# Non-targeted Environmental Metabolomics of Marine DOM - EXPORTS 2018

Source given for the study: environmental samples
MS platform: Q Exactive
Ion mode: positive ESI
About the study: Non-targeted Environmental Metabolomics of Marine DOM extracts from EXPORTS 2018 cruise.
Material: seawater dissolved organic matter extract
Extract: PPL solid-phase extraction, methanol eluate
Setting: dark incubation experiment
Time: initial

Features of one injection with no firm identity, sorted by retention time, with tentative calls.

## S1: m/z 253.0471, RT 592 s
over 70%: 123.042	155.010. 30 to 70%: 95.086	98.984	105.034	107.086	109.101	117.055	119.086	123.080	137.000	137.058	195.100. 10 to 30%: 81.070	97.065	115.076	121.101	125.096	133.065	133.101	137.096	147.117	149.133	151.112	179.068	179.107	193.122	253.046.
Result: Low-mass fragments fit 117.055 C5H9O3+, 115.076 C6H11O2+, 97.065 C6H9O+, 95.086 C7H11+, 81.070 C6H9+.

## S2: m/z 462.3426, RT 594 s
over 70%: 462.343 [precursor]. 10 to 30%: 95.086 [C7H11+]	97.065 [C6H9O+]	99.044 [C5H7O2+]	104.107 [C5H14NO+]	123.081	334.200. up to 10%: 79.054 [C6H7+]	81.070 [C6H9+]	83.086 [C6H11+]	93.070 [C7H9+]	95.049 [C6H7O+]	99.080 [C6H11O+]	101.060 [C5H9O2+]	107.086 [C8H11+]	109.065 [C7H9O+]	109.101 [C8H13+]	111.081 [C7H11O+]	113.060 [C6H9O2+]	115.075 [C6H11O2+]	121.101 [C9H13+]	123.117 [C9H15+]	125.060 [C7H9O2+]	132.102 [C6H14NO2+]	133.102 [C10H13+]	135.080 [C9H11O+]	137.096 [C9H13O+]	271.227 [C16H31O3+ loss of C8H17NO4].
Result: Ion formula C24H48NO7+; adduct and structure open. Confidence 0.91.

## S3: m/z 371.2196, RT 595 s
over 70%: 371.220 [precursor]. 10 to 30%: 123.080	268.264	297.334	335.220. up to 10%: 81.070 [C6H9+]	93.070 [C7H9+]	95.049 [C6H7O+]	95.086 [C7H11+]	97.065 [C6H9O+]	105.070 [C8H9+]	107.086 [C8H11+]	109.065 [C7H9O+]	109.101 [C8H13+]	112.112	113.060 [C6H9O2+]	119.086 [C9H11+]	121.101 [C9H13+]	123.042 [C5H8NaO2+]	133.101 [C10H13+]	171.117 [C13H15+]	185.097 [C13H13O+ loss of C8H19NaO3]	209.078 [C9H14NaO4+ loss of C12H18]	209.115 [C10H18NaO3+ loss of C11H14O]	260.104	311.126	339.194	353.211.
Result: Best ion formula, uncertain: C21H32NaO4+. Confidence 0.54.

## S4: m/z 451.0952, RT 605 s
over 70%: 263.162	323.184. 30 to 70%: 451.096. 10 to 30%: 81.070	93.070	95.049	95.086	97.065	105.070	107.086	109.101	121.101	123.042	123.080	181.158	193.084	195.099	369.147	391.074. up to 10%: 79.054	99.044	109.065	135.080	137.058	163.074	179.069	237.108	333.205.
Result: Neutral losses: C2H4O2 to 391.074. Low-mass fragments fit 135.080 C9H11O+, 121.101 C9H13+, 109.101 C8H13+, 109.065 C7H9O+, 107.086 C8H11+, 105.070 C8H9+, 99.044 C5H7O2+, 97.065 C6H9O+, 95.086 C7H11+, 95.049 C6H7O+, 93.070 C7H9+, 81.070 C6H9+, 79.054 C6H7+.

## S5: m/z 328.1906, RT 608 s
over 70%: 100.076 [C5H10NO+]	328.195. 30 to 70%: 81.070 [C6H9+]	93.070 [C7H9+]	95.086 [C7H11+]	107.086 [C8H11+]	109.102 [C8H13+]	111.080 [C7H11O+]	119.086 [C9H11+]	121.101 [C9H13+]	123.080	123.117 [C9H15+]	133.101 [C10H13+ loss of C10H13NO3]	135.080 [C9H11O+ loss of C11H15NO2]	147.117 [C11H15+ loss of C9H11NO3]	173.132 [C13H17+ loss of C7H9NO3]	186.149 [C10H20NO2+ loss of C10H6O]	233.190	261.184	287.161	293.211. 10 to 30%: 113.060 [C6H9O2+]	123.042	135.117 [C10H15+ loss of C10H11NO3]	137.096 [C9H13O+ loss of C11H13NO2]	145.100 [C11H13+ loss of C9H13NO3]	293.248	311.259.
Result: Best ion formula, uncertain: C20H26NO3+. Confidence 0.81.

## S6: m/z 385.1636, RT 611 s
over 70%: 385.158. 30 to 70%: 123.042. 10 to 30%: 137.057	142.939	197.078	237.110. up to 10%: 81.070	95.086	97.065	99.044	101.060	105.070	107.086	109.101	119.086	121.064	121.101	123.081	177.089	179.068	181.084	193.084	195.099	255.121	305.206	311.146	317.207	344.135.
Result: Neutral losses: SO3 to 305.206. Low-mass fragments fit 121.101 C9H13+, 119.086 C9H11+, 109.101 C8H13+, 107.086 C8H11+, 105.070 C8H9+, 101.060 C5H9O2+, 99.044 C5H7O2+, 97.065 C6H9O+, 95.086 C7H11+, 81.070 C6H9+.

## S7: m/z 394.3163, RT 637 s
over 70%: 163.096 [C7H15O4+]	209.102 [C8H17O6+ loss of C12H27N]. 30 to 70%: 87.044 [C4H7O2+]	103.039 [C4H7O3+]	191.092 [C8H15O5+]	227.200. 10 to 30%: 89.060 [C4H9O2+]	97.065 [C6H9O+]	99.044 [C5H7O2+]	101.060 [C5H9O2+]	115.075 [C6H11O2+]	123.080. up to 10%: 77.060 [C3H9O2+]	83.086 [C6H11+]	85.065 [C5H9O+]	95.049 [C6H7O+]	95.086 [C7H11+]	103.075 [C5H11O2+]	107.070 [C4H11O3+]	107.086 [C8H11+]	109.065 [C7H9O+]	109.101 [C8H13+]	111.081 [C7H11O+]	113.060 [C6H9O2+]	121.101 [C9H13+]	131.070 [C6H11O3+]	137.096 [C9H13O+]	353.209.
Result: Best ion formula, uncertain: C20H44NO6+. This spectrum alone may not be enough to confirm it. Confidence 0.67.
Chance of each structure for C20H40O6 [M+NH4]+: 2-[2-[2-(2-hydroxyethoxy)ethoxy]ethoxy]ethyl dodecanoate, CCCCCCCCCCCC(=O)OCCOCCOCCOCCO, p=0.17; other, p=0.83

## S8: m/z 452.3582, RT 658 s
over 70%: 117.055 [C5H9O3+]. 30 to 70%: 267.144 [C11H23O7+ loss of C12H27N]. 10 to 30%: 89.060 [C4H9O2+]	133.086 [C6H13O3+]. up to 10%: 85.101	87.044	103.039	121.086	131.070	161.081 [C7H13O4+]	195.123	207.123	452.358 [precursor].
Result: Tentatively CCCCCCCCCCCCOCCOCCOCCOCCOCC(=O)OC or a related isomer (C23H46O7, [M+NH4]+). Confidence 0.59.
Chance of each structure for C23H46O7 [M+NH4]+: CCCCCCCCCCCCOCCOCCOCCOCCOCC(=O)OC, p=0.59; other, p=0.41

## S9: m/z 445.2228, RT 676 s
over 70%: 202.962 [C4H4NaO6S+]	220.973 [C4H6NaO7S+]. 30 to 70%: 123.042 [C5H8NaO2+]. 10 to 30%: 123.080	197.078 [C8H14NaO4+]	209.078 [C9H14NaO4+]	223.094 [C10H16NaO4+]	255.120 [C11H20NaO5+ loss of C9H18O2S]	333.100. up to 10%: 83.086 [C6H11+]	89.060 [C4H9O2+]	95.086 [C7H11+]	97.065 [C6H9O+]	99.044 [C5H7O2+]	101.059 [C5H9O2+]	109.101 [C8H13+]	119.085 [C9H11+]	121.063 [C6H10NaO+]	137.057 [C6H10NaO2+]	137.096 [C9H13O+]	181.084 [C8H14NaO3+]	211.093 [C9H16NaO4+]	237.110 [C11H18NaO4+]	297.131 [C13H22NaO6+ loss of C7H16OS]	316.183	357.150	427.358	430.091.
Result: Ion C20H38NaO7S+, likely [M+Na]+ of C20H38O7S; structure open. Confidence 0.88.
Chance of each structure for C20H38O7S [M+Na]+: Docusate, CCCCC(CC)COC(=O)CC(C(=O)OCC(CC)CCCC)S(=O)(=O)O, p=0.37; 1,4-di(octan-3-yloxy)-1,4-dioxobutane-2-sulfonic acid, CCCCCC(CC)OC(=O)CC(C(=O)OC(CC)CCCCC)S(=O)(=O)O, p=0.04; 1,4-dioctoxy-1,4-dioxobutane-2-sulfonic acid, CCCCCCCCOC(=O)CC(C(=O)OCCCCCCCC)S(=O)(=O)O, p=0.03; CCCCC(CC)COC(=O)C(CC(=O)O)S(=O)(=O)OCC(CC)CCCC, p=0.03; other, p=0.53

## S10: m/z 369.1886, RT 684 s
over 70%: 123.042 [C5H8NaO2+]	369.188 [precursor]. 30 to 70%: 209.079 [C9H14NaO4+ loss of C8H16O3]	237.110 [C11H18NaO4+ loss of C6H12O3]	295.151 [C14H24NaO5+ loss of C3H6O2]. 10 to 30%: 123.081	137.057 [C6H10NaO2+]	179.068 [C8H12NaO3+ loss of C9H18O4]	179.105 [C9H16NaO2+ loss of C8H14O5]	181.084 [C8H14NaO3+ loss of C9H16O4]	183.063 [C7H12NaO4+ loss of C10H18O3]	195.099 [C9H16NaO3+ loss of C8H14O4]	197.078 [C8H14NaO4+ loss of C9H16O3]	223.094 [C10H16NaO4+ loss of C7H14O3]	251.126 [C12H20NaO4+ loss of C5H10O3]	324.327. up to 10%: 86.060	97.065 [C6H9O+]	99.044 [C5H7O2+]	109.101 [C8H13+]	121.062 [C6H10NaO+]	125.021 [C4H6NaO3+]	139.075 [C8H11O2+]	165.052 [C7H10NaO3+]	193.084 [C9H14NaO3+ loss of C8H16O4]	221.114 [C11H18NaO3+ loss of C6H12O4]	239.088 [C10H16NaO5+ loss of C7H14O2]	281.136 [C13H22NaO5+ loss of C4H8O2].
Result: Ion C17H30NaO7+, likely [M+Na]+ of C17H30O7; structure open. Confidence 0.85.

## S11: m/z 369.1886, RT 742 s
over 70%: 369.189 [precursor]. 30 to 70%: 123.042 [C5H8NaO2+]	137.057 [C6H10NaO2+]	209.079 [C9H14NaO4+ loss of C8H16O3]	237.110 [C11H18NaO4+ loss of C6H12O3]	295.152 [C14H24NaO5+ loss of C3H6O2]. 10 to 30%: 121.062 [C6H10NaO+]	179.068 [C8H12NaO3+ loss of C9H18O4]	179.105 [C9H16NaO2+ loss of C8H14O5]	181.084 [C8H14NaO3+ loss of C9H16O4]	183.063 [C7H12NaO4+ loss of C10H18O3]	195.099 [C9H16NaO3+ loss of C8H14O4]	197.078 [C8H14NaO4+ loss of C9H16O3]	223.094 [C10H16NaO4+ loss of C7H14O3]	251.125 [C12H20NaO4+ loss of C5H10O3]	324.327. up to 10%: 97.065 [C6H9O+]	123.081	125.021 [C4H6NaO3+]	135.078 [C7H12NaO+]	139.074 [C6H12NaO2+]	165.052 [C7H10NaO3+]	177.089 [C9H14NaO2+ loss of C8H16O5]	193.084 [C9H14NaO3+ loss of C8H16O4]	221.115 [C11H18NaO3+ loss of C6H12O4]	253.103	281.136 [C13H22NaO5+ loss of C4H8O2]	311.146 [C14H24NaO6+ loss of C3H6O].
Result: Ion C17H30NaO7+, likely [M+Na]+ of C17H30O7; structure open. Confidence 0.85.
